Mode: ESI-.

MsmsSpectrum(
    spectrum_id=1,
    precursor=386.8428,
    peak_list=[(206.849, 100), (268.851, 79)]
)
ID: Likely inorganic or metal-containing ion. A better scan would help confirm this. (p = 0.78). Observed at 11.6 min. CE 30.

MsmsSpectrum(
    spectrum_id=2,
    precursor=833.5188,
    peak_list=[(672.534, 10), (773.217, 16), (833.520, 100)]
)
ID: Best ion formula, uncertain: C43H78O13P-. A better scan would help confirm this. Observed at 11.2 min. CE 30.

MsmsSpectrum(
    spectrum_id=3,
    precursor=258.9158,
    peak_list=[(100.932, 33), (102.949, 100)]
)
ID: Likely inorganic or metal-containing ion. A better scan would help confirm this. (p = 0.78). Observed at 12.0 min. CE 30.

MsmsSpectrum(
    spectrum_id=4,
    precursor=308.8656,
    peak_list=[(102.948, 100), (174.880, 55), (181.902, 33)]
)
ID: Likely inorganic or metal-containing ion. A better scan would help confirm this. (p = 0.77). Observed at 12.1 min. CE 30.

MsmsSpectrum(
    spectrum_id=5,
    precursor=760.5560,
    peak_list=[(119.033, 24), (534.485, 25), (714.550, 100, "C40H76NO9-")]
)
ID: Composition C41H78NO11-; not identified further. A better scan would help confirm this. (p = 0.97). Observed at 11.1 min. CE 30.

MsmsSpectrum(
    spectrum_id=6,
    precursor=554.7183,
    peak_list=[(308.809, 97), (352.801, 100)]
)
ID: Likely inorganic or metal-containing ion. A better scan would help confirm this. (p = 0.78). Observed at 11.8 min. CE 30.

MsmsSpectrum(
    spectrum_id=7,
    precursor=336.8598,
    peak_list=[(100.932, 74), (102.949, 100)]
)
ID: Likely inorganic or metal-containing ion. A better scan would help confirm this. (p = 0.78). Observed at 11.6 min. CE 30.

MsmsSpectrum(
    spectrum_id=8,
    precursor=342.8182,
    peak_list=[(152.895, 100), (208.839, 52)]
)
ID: Likely inorganic or metal-containing ion. A better scan would help confirm this. (p = 0.78). Observed at 11.7 min. CE 30.

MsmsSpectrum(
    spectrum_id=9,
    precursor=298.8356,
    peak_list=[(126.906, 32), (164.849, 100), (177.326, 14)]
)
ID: Likely inorganic or metal-containing ion. A better scan would help confirm this. (p = 0.78). Observed at 11.6 min. CE 30.

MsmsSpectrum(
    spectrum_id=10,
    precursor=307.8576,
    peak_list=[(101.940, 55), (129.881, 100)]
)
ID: Likely inorganic or metal-containing ion. A better scan would help confirm this. (p = 0.78). Observed at 12.0 min. CE 30.

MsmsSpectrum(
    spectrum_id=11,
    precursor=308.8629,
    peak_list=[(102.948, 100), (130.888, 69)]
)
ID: Likely inorganic or metal-containing ion. A better scan would help confirm this. (p = 0.78). Observed at 11.6 min. CE 30.

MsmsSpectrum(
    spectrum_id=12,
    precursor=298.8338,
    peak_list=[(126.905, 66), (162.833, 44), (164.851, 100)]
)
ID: Likely inorganic or metal-containing ion. (p = 0.80). Observed at 11.9 min. CE 30.

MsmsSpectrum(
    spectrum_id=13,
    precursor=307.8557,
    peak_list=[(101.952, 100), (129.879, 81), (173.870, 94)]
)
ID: Likely inorganic or metal-containing ion. A better scan would help confirm this. (p = 0.78). Observed at 11.7 min. CE 30.

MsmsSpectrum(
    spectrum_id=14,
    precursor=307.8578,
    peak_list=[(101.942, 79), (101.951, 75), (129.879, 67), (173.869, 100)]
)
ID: Likely inorganic or metal-containing ion. A better scan would help confirm this. (p = 0.77). Observed at 11.6 min. CE 30.

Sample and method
Species: Ipomoea batatas
Mass spectrometer: Shimadzu LCMS-9030
Preparation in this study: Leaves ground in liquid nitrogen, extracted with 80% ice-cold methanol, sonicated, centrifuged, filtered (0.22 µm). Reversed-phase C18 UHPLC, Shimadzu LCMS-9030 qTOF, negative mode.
This injection: extract: 80% methanol; strain: Blesbok; method: reversed-phase C18, negative mode, Shimadzu LCMS-9030 qTOF; material: leaves; sample source: leaves Biological Replication
Dataset: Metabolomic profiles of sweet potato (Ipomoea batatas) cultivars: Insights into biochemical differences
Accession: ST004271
